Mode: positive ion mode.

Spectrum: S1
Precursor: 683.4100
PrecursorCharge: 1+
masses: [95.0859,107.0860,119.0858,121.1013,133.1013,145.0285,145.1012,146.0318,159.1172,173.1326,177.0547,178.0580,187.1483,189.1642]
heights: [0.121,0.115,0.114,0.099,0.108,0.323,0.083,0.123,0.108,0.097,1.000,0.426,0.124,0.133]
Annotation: Fragments with one fitting formula: 173.1326 C13H17+, 119.0858 C9H11+, 107.0860 C8H11+, 95.0859 C7H11+. Formula: undetermined. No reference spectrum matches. tR 5.2 min.

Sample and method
Organism: Euphorbiaceae
Instrument: Q-Exactive Plus
Preparation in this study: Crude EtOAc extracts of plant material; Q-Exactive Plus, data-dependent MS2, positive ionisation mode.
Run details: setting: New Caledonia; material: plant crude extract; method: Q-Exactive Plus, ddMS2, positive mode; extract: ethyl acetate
Dataset: New Caledonian Euphorbiaceae part1
Tags: euphorbiaceae, new-caledonia
